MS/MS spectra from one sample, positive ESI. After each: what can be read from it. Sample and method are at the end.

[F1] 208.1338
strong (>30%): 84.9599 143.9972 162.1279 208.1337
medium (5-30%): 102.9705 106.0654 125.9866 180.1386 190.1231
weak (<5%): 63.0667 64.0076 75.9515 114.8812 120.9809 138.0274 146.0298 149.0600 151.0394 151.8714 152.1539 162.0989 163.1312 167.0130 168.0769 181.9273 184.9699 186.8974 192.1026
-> Tentative composition C12H18NO2+. This spectrum alone may not be enough to confirm it. Much of the strong signal is not assigned to this ion. Retention time: 2.5 min.

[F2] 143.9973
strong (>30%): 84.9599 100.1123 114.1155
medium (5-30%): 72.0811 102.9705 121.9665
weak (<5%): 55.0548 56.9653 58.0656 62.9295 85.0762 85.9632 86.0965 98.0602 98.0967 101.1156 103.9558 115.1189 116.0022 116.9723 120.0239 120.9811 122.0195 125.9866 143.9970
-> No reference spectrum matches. No confident formula. Retention time: 2.5 min.

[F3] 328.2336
strong (>30%): 89.0599 [C4H9O2+] 133.0863 [C6H13O3+]
medium (5-30%): 59.0497 [C3H7O+] 87.0443 [C4H7O2+] 103.0755 [C5H11O2+] 147.1019 [C7H15O3+] 177.1127 [C8H17O4+] 311.2064 [C14H31O7+ loss of NH3]
weak (<5%): 70.9906 74.0564 90.0632 90.9184 101.0598 102.1391 116.0991 116.1072 156.1451 194.9231 223.8020 235.1554 253.1655 275.0519 312.2108
-> [M+NH4]+ of C14H30O7; best candidate, uncertain: COCCOCCOCCOCCOCCOCCOC. Class: Organooxygen compounds. (p = 0.59). Retention time: 2.5 min.
Ranked candidates for C14H30O7 [M+NH4]+: COCCOCCOCCOCCOCCOCCOC 0.59; not listed 0.41

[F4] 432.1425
strong (>30%): 89.0599 [C4H9O2+] 133.0862 [C6H13O3+] 166.0421 [C9H9ClN+] 184.0529 [C9H11ClNO+]
medium (5-30%): 71.0131 [C3H3O2+] 73.0288 [C3H5O2+] 85.0286 [C4H5O2+] 113.0235 [C5H5O3+] 131.0344 [C5H7O4+] 139.0316 [C8H8Cl+] 141.0187 [C6H5O4+] 159.0291 [C6H7O5+] 167.0264 [C9H8ClO+] 168.0393 168.0582 [C9H11ClN+] 177.1127 [C8H17O4+] 185.0560 186.0501 256.1100 [C13H19ClNO2+] 260.8717 272.1350 [C9H22NO8+] 296.2903 406.0736 432.1421 [precursor]
-> C19H27ClNO8+; most likely C19H26ClNO8 as [M+H]+. No structure assigned. Class: Organooxygen compounds. A better scan would help confirm this. (p = 0.85). Retention time: 2.5 min.
Ranked candidates for C19H26ClNO8 [M+H]+: CC(NC(C)(C)COC1OC(C(=O)O)C(O)C(O)C1O)C(=O)c1cccc(Cl)c1 (in silico) 0.13; CC1NC(C)(C)COC1(OC1OC(C(=O)O)C(O)C(O)C1O)c1cccc(Cl)c1 0.13; not listed 0.74

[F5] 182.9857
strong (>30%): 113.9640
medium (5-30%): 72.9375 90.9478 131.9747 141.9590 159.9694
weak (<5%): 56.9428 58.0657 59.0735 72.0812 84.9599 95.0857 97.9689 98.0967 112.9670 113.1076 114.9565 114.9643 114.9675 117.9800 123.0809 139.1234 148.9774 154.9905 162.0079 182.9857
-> Reads as inorganic or metal-containing ion. (p = 0.80). Retention time: 2.6 min.

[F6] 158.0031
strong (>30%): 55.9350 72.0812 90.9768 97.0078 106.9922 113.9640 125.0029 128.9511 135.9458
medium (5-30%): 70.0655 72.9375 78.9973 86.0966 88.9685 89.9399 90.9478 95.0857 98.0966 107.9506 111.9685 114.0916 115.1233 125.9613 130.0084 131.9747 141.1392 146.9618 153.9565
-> Reads as inorganic or metal-containing ion. A better scan would help confirm this. (p = 0.78). Retention time: 2.6 min.

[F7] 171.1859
strong (>30%): 100.1122 [C6H14N+ loss of C4H9N]
medium (5-30%): 71.0495 72.0812 [C4H10N+ loss of C6H13N] 88.9528 89.0711 101.1156 109.1014 111.0807 113.1075 [C6H13N2+ loss of C4H10] 128.1437 [C8H18N+ loss of C2H5N] 130.9669 142.1469 148.9774 171.1859 [precursor]
weak (<5%): 67.0547 [C5H7+] 69.0703 83.0493 83.0858 84.9599 86.0967 93.0701 97.0650 106.9633 107.0858 107.9506 125.0963 143.1501 149.9407
-> C10H23N2+; most likely C10H22N2 as [M+H]+. No structure assigned. (p = 0.86). Retention time: 2.6 min.

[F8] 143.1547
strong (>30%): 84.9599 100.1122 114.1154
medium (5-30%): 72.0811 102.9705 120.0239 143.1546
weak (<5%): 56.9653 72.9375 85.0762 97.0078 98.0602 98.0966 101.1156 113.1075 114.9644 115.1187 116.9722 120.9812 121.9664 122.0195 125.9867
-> C8H19N2+; most likely C8H18N2 as [M+H]+. No structure assigned. Much of the strong signal is not assigned to this ion. Retention time: 2.6 min.

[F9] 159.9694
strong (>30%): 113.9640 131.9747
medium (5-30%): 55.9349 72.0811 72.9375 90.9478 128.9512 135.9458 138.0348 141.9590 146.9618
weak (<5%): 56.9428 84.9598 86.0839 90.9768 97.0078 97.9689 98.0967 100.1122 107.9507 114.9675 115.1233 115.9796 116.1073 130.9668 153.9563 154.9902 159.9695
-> Reads as inorganic or metal-containing ion. (p = 0.80). Retention time: 2.6 min.

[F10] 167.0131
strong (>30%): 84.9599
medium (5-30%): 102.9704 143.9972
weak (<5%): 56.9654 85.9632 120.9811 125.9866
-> Reads as inorganic or metal-containing ion. (p = 0.80). Retention time: 2.7 min.

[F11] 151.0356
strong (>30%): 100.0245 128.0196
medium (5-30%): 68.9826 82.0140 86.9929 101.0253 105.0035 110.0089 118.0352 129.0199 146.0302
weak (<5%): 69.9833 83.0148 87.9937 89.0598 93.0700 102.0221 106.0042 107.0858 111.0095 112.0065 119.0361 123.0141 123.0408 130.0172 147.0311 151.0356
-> Reads as magnesium adduct ion (MgC5H7N2O2+). (p = 0.79). Retention time: 2.7 min.

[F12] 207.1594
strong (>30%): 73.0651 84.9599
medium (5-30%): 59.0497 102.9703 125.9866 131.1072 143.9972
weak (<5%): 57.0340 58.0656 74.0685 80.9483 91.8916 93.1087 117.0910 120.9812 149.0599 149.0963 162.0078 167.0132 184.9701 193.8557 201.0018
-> C10H23O4+; most likely C10H22O4 as [M+H]+. No structure assigned. Much of the strong signal is not assigned to this ion. Retention time: 2.7 min.

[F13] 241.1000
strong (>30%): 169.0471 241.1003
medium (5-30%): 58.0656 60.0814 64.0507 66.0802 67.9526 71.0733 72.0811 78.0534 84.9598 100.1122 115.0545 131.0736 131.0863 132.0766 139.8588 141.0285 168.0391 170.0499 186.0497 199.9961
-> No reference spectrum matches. No confident formula. Small ions: 131.0863 C10H11+, 115.0545 C9H7+, 100.1122 C6H14N+, 72.0811 C4H10N+, 58.0656 C3H8N+. Retention time: 2.7 min.

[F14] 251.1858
strong (>30%): 59.0497 [C3H7O+]
medium (5-30%): 57.0341 [C3H5O+] 73.0651 [C4H9O+] 80.9481 117.0913 [C6H13O2+] 126.1280
weak (<5%): 62.9444 86.9168 100.1124 126.1322 149.0658 175.1119 187.9020 240.8590
-> [M+H]+ of C12H26O5; best candidate, uncertain: Tetrapropylene glycol, CC(O)COC(C)COC(C)COC(C)CO. Class: Organooxygen compounds. (p = 0.50). Retention time: 2.8 min.
Ranked candidates for C12H26O5 [M+H]+: Tetrapropylene glycol, CC(O)COC(C)COC(C)COC(C)CO 0.50; CC(O)COCC(C)OC(C)COCC(C)O 0.07; 1-[2-[2-(2-hydroxypropoxy)propoxy]propoxy]propan-2-ol, CC(O)COCC(C)OCC(C)OCC(C)O 0.06; 3-[3-[3-(3-hydroxypropoxy)propoxy]propoxy]propan-1-ol, OCCCOCCCOCCCOCCCO 0.04; not listed 0.33

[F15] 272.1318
strong (>30%): 86.0966 [C5H12N+] 90.9767 93.0700 [C7H9+] 126.1281 [C8H16N+] 133.1016 [C10H13+] 272.1320 [precursor]
medium (5-30%): 81.0702 [C6H9+] 84.9599 85.0286 [C4H5O2+] 91.0543 [C7H7+] 105.0700 [C8H9+] 107.0857 [C8H11+] 125.0424 [C7H9S+] 125.0962 [C8H13O+] 126.9518 133.0651 [C9H9O+] 140.0221 151.1120 [C10H15O+] 167.1065 [C10H15O2+] 168.1388 [C10H18NO+] 174.9007 192.1390 [C12H18NO+ loss of CH4O2S] 192.9114 232.9285 237.1127 248.9017 265.0650 266.9103
-> C13H22NO3S+; most likely C13H21NO3S as [M+H]+. No structure assigned. (p = 0.74). Retention time: 2.8 min.

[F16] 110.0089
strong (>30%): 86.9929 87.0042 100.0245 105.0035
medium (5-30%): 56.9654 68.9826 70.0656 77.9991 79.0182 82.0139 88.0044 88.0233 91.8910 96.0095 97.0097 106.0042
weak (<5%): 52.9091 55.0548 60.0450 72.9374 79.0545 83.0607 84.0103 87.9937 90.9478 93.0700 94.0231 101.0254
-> Reads as magnesium adduct ion (MgC3H4NO2+). (p = 0.94). Retention time: 2.8 min.

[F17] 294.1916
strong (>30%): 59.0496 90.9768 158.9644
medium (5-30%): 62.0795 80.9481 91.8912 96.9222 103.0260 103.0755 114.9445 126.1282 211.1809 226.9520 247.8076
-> Tentative composition C13H28NO6+. Much of the strong signal is not assigned to this ion. Retention time: 2.8 min.

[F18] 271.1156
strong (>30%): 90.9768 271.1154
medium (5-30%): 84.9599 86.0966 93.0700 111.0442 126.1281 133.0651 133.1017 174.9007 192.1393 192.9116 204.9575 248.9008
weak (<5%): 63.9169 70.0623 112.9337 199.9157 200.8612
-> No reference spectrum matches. No confident formula. Small ions: 133.1017 C10H13+, 93.0700 C7H9+, 86.0966 C5H12N+. Possible markers: 86.0966 (leucine or isoleucine immonium). Retention time: 2.8 min.

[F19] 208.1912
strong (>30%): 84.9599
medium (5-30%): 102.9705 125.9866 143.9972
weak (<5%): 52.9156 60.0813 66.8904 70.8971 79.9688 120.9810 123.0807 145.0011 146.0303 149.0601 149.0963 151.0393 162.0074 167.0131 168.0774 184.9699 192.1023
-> Tentative composition C10H26NO3+. This spectrum alone may not be enough to confirm it. Much of the strong signal is not assigned to this ion. Retention time: 2.9 min.

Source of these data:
Sample origin: Homo sapiens
MS platform: Q Exactive
This injection: material: serum
Dataset: U19 T1000 Serum Untargeted Metabolomics
Keywords: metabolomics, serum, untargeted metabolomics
